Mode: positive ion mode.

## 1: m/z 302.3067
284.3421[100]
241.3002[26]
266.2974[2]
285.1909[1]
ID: The ion is C18H40NO2+. Some main peaks are unassigned, so the spectrum may be mixed. Eluted at 9.0 min.

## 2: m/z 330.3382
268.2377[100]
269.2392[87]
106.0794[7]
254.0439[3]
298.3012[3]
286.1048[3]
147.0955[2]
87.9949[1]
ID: The ion is C20H44NO2+. This scan alone may not settle the call. Some main peaks are unassigned, so the spectrum may be mixed. Eluted at 9.0 min.

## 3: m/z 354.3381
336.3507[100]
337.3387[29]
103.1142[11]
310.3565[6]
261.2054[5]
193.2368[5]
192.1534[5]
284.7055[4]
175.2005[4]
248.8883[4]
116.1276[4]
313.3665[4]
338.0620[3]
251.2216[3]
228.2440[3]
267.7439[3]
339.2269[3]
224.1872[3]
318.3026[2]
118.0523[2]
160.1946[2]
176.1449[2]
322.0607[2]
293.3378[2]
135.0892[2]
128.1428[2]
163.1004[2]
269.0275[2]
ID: Best ion formula, uncertain: C22H44NO2+. Some main peaks are unassigned, so the spectrum may be mixed. Eluted at 8.9 min.

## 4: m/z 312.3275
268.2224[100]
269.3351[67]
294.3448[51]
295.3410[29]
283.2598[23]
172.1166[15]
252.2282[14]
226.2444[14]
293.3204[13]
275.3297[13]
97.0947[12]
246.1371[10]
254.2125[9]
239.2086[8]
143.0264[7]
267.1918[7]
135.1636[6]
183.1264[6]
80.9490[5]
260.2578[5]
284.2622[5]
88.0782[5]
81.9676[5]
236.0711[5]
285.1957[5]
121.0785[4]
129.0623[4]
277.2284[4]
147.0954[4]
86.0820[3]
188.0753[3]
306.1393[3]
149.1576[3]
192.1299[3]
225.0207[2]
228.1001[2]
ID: Best ion formula, uncertain: C20H42NO+. This scan alone may not settle the call. Some main peaks are unassigned, so the spectrum may be mixed. Eluted at 8.9 min.

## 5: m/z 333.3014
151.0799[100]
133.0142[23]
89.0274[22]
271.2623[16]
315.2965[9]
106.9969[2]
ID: The ion is C19H41O4+. This scan alone may not settle the call. Some main peaks are unassigned, so the spectrum may be mixed. Eluted at 8.9 min.

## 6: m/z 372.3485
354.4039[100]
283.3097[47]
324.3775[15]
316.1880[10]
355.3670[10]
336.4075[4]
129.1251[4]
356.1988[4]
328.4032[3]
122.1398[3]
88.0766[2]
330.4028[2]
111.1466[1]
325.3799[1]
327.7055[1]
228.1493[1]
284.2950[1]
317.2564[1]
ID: Best ion formula, uncertain: C22H46NO3+. Some main peaks are unassigned, so the spectrum may be mixed. Eluted at 9.0 min.

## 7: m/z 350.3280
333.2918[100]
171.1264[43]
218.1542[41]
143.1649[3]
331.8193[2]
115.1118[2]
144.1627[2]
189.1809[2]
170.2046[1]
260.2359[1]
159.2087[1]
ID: Best ion formula, uncertain: C19H44NO4+. Another ion of the same compound would help confirm this. Some main peaks are unassigned, so the spectrum may be mixed. Eluted at 8.8 min.

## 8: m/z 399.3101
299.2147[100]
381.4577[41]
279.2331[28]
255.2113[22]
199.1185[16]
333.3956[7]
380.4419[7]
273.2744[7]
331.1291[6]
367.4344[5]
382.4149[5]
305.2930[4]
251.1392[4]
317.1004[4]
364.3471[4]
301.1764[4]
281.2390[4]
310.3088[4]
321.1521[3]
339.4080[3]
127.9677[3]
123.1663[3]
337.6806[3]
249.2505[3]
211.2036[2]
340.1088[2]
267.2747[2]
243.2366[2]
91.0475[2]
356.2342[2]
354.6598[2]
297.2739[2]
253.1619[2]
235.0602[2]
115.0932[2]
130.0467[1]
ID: The ion is C21H44NaO5+. Another ion of the same compound would help confirm this. Some main peaks are unassigned, so the spectrum may be mixed. Eluted at 8.7 min.

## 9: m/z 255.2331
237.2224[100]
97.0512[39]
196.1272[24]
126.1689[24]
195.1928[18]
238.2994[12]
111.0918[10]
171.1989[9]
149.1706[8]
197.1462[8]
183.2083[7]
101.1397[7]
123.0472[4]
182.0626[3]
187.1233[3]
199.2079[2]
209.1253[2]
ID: C16H31O2+; most likely C16H30O2 as [M+H]+. No structure assigned. Some main peaks are unassigned, so the spectrum may be mixed. Eluted at 8.7 min.

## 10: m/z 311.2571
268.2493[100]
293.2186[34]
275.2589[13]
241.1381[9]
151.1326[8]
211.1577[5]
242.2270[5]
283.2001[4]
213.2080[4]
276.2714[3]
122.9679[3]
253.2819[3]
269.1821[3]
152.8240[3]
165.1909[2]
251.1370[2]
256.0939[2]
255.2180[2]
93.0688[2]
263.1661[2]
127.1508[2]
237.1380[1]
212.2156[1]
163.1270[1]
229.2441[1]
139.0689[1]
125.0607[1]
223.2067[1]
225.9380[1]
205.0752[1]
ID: Best ion formula, uncertain: C17H36NaO3+. Another ion of the same compound would help confirm this. Some main peaks are unassigned, so the spectrum may be mixed. Eluted at 9.1 min.

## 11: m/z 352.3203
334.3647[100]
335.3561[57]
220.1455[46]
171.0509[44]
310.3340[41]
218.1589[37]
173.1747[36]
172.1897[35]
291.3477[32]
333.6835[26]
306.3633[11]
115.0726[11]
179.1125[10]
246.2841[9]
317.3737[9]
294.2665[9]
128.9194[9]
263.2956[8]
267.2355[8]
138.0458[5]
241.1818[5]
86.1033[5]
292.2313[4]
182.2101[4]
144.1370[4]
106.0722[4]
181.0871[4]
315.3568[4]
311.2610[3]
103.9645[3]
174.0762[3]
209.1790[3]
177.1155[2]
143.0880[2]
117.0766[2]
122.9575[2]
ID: Best ion formula, uncertain: C20H43NNaO2+. Another ion of the same compound would help confirm this. Some main peaks are unassigned, so the spectrum may be mixed. Eluted at 9.0 min.

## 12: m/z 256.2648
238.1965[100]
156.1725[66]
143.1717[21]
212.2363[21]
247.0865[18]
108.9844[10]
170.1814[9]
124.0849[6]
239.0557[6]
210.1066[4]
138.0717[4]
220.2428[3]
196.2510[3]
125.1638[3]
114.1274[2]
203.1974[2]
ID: Best ion formula, uncertain: C16H34NO+. This scan alone may not settle the call. Some main peaks are unassigned, so the spectrum may be mixed. Eluted at 9.0 min.

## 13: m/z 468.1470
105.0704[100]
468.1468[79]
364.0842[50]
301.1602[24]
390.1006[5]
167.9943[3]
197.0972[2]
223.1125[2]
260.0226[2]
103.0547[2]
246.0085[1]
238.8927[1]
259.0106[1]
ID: Best ion formula, uncertain: C29H26NOS2+. Eluted at 9.0 min.
Fragment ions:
105.0704 C8H9+
301.1602 C22H21O+ (loss of C7H5NS2)
364.0842 C21H18NOS2+ (loss of C8H8)
390.1006 C23H20NOS2+ (loss of C6H6)
468.1468 C29H26NOS2+ (precursor)

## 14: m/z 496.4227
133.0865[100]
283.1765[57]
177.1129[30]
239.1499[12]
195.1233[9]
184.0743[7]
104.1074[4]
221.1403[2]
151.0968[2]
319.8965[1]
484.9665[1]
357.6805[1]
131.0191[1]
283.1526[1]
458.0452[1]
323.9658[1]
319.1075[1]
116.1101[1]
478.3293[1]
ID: [M+NH4]+ of C26H54O7; a weak lead is 3,6,9,12,15,18-Hexaoxadotriacontan-1-ol, CCCCCCCCCCCCCCOCCOCCOCCOCCOCCOCCO or something close to it. Likely class: Organooxygen compounds. Eluted at 8.7 min.
Fragment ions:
195.1233 C8H19O5+
239.1499 C10H23O6+
283.1765 C12H27O7+
Possible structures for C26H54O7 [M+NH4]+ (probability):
3,6,9,12,15,18-Hexaoxadotriacontan-1-ol, CCCCCCCCCCCCCCOCCOCCOCCOCCOCCOCCO 0.42
CCCCCCCCCCCCC(C)OCCOCCOCCOCCOCCOCCO (in silico) 0.07
none of these 0.51

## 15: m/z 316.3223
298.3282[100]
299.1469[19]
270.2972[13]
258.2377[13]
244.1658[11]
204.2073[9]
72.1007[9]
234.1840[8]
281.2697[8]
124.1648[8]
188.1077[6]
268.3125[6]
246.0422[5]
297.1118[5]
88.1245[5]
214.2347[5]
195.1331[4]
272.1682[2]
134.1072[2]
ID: Best ion formula, uncertain: C19H42NO2+. Some main peaks are unassigned, so the spectrum may be mixed. Eluted at 8.9 min.

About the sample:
Sample origin: Homo sapiens
Instrument: LTQ Orbitrap Velos
Preparation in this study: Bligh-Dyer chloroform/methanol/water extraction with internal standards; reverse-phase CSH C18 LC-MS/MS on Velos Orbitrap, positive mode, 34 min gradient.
Strain: HEK293T
Material: cells
Treatment: viral protein NSP7 plasmid
Time: 48 h
Dataset: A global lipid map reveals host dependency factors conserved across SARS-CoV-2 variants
